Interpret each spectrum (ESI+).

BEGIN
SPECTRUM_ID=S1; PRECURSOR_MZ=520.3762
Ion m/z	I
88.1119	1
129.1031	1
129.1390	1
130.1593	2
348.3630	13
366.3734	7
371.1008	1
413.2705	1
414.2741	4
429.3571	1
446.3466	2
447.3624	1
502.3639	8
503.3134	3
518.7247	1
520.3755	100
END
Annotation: Likely the lipid LPC O-19:2 (C27H54NO6P, [M+H]+). RT = 3.9 min.
Annotated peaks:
  88.1119 C5H14N+
  130.1593 C8H20N+
  348.3630 C24H46N+ (C3H9O6P lost)
  366.3734 C24H48NO+ (C3H7O5P lost)
  447.3624 C25H52O4P+ (C2H3NO2 lost)
  502.3639 C27H53NO5P+ (H2O lost)
  520.3755 C27H55NO6P+ (precursor)

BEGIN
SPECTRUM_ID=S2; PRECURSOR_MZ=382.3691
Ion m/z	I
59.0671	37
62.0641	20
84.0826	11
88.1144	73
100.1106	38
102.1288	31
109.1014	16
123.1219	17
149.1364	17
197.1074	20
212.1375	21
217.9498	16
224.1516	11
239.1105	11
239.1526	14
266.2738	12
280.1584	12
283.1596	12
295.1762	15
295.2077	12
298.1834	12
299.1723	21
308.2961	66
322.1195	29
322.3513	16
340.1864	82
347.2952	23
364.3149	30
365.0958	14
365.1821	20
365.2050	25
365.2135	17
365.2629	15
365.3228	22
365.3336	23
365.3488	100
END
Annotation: Mass differences fit C2H4O2 to 322.3513. Small ions: 109.1014 C8H13+, 102.1288 C6H16N+. No confident formula. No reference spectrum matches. RT = 4.3 min

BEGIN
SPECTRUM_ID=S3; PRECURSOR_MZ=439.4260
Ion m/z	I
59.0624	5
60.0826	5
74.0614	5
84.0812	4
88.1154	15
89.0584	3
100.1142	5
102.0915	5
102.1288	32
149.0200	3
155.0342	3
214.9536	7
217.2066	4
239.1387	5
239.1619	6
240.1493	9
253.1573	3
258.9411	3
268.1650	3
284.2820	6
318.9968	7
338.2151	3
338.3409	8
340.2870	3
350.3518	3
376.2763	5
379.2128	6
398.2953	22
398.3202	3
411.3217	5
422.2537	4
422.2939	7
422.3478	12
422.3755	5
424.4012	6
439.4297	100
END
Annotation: Small ions: 102.1288 C6H16N+, 84.0812 C5H10N+. No confident formula. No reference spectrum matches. RT = 4.3 min

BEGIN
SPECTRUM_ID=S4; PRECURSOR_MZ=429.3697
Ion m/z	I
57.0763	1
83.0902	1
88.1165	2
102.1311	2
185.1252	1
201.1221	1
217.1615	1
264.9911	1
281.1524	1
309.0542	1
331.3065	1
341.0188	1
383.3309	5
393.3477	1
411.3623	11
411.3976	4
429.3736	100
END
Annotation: Tentative composition C29H49O2+. RT = 4.4 min.
Annotated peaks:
  383.3309 C27H43O+ (C2H6O lost)
  411.3623 C29H47O+ (H2O lost)
  429.3736 C29H49O2+ (precursor)

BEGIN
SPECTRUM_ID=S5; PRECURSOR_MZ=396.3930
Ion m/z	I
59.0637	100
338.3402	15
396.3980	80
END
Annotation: Tentative composition C24H50N3O+. Another ion of the same compound would help confirm this. Much of the strong signal is not assigned to this ion. RT = 4.5 min

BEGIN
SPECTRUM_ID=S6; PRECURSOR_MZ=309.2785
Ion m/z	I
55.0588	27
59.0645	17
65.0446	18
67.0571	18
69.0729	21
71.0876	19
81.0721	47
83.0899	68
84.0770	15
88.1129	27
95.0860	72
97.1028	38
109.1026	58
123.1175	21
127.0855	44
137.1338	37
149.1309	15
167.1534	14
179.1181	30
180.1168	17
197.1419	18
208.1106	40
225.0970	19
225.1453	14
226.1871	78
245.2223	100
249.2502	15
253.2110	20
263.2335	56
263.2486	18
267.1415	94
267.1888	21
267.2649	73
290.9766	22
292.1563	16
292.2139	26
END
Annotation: Tentative composition C20H37O2+. RT = 4.6 min

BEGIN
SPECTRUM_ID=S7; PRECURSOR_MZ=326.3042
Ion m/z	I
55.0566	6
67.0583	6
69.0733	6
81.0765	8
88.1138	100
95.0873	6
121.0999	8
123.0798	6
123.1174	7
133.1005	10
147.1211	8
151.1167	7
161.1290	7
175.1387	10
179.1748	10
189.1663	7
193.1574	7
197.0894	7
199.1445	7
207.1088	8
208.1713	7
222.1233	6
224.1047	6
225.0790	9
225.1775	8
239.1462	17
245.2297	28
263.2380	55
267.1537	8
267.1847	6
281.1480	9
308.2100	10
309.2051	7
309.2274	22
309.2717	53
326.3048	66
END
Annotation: The ion is C20H40NO2+. RT = 4.6 min

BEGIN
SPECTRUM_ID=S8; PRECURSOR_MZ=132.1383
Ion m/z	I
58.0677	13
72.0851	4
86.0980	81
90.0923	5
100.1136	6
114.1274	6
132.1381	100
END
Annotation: Tentative composition C7H18NO+. This scan alone may not settle the call. RT = 4.7 min

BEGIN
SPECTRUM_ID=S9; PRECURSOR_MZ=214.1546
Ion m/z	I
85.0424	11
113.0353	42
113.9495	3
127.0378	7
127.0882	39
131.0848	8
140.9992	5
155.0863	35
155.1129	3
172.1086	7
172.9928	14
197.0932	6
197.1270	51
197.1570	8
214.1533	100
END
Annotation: Mass differences fit C3H6 to 172.1086. No confident formula. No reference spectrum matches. RT = 4.7 min

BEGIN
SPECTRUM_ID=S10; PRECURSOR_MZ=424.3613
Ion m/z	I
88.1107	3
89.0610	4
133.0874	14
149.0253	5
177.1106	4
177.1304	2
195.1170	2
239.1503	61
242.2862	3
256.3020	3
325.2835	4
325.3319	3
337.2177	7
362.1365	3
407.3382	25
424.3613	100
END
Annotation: Tentative composition C22H50NO6+. This spectrum alone may not be enough to confirm it. RT = 4.8 min.
Annotated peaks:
  239.1503 C10H23O6+ (C12H27N lost)
  242.2862 C16H36N+ (C6H14O6 lost)
  256.3020 C17H38N+ (C5H12O6 lost)
  407.3382 C22H47O6+ (NH3 lost)
  424.3613 C22H50NO6+ (precursor)
Ranked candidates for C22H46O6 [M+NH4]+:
  Laureth-5, CCCCCCCCCCCCOCCOCCOCCOCCOCCO: 0.46
  none of these: 0.54

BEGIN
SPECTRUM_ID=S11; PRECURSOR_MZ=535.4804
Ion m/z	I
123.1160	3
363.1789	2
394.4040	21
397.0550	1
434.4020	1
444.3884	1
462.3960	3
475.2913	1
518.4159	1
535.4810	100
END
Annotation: Candidate ion formulas, none certain: C33H63N2O3+, score 0.33. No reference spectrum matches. RT = 4.9 min

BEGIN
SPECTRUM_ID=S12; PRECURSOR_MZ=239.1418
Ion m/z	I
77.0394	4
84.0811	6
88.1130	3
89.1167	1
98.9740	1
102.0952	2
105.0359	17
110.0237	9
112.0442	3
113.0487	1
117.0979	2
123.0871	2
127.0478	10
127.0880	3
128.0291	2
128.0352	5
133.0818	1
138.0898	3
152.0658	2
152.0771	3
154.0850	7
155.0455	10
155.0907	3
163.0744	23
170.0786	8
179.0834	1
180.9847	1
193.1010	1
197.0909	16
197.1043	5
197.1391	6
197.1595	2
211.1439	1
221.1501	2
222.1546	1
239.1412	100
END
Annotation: Small ions: 128.0352 C5H6NO3+, 88.1130 C5H14N+, 77.0394 C6H5+. No confident formula. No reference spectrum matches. RT = 5.0 min

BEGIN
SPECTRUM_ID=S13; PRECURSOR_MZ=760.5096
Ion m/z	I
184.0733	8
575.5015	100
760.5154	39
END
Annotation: Tentative composition C40H75NO10P+. Class: Glycerophospholipids. RT = 5.1 min.
Annotated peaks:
  184.0733 C5H15NO4P+
  575.5015 C37H67O4+ (C3H8NO6P lost)
  760.5154 C40H75NO10P+ (precursor)

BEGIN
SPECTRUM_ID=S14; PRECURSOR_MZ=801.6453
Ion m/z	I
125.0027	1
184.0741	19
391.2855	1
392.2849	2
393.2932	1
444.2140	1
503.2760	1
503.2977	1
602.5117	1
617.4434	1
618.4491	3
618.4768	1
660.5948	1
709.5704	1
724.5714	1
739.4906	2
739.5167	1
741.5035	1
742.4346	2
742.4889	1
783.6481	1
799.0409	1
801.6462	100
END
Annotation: C45H90N2O7P+; most likely C45H89N2O7P as [M+H]+. No structure assigned. RT = 5.3 min.
Annotated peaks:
  184.0741 C5H15NO4P+
  618.4491 C33H65NO7P+ (C12H25N lost)
  801.6462 C45H90N2O7P+ (precursor)

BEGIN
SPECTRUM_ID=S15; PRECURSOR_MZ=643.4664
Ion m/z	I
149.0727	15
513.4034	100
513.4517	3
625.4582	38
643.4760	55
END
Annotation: Mass differences fit H2O to 625.4582. Candidate ion formulas, none certain: C34H69NaO7P+, score 0.12. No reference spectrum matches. RT = 5.3 min

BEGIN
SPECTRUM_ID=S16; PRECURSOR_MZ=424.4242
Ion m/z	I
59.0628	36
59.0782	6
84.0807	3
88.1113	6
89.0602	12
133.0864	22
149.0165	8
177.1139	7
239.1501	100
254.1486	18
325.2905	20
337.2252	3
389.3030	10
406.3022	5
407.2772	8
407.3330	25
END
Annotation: Small ions: 89.0602 C4H9O2+, 88.1113 C5H14N+. No confident formula. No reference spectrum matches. RT = 5.4 min

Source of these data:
Species: Mus musculus
Study design: Lipidomics of plasma, kidney, sciatic nerve and retina from control (db/m) and diabetic (db/db) mice. The study compares diabetic with control animals within each tissue to look at microvascular complications.
Enos background: +/+
Health: diabetic
Material: sciatic nerve
Genotype: db/db
Dataset: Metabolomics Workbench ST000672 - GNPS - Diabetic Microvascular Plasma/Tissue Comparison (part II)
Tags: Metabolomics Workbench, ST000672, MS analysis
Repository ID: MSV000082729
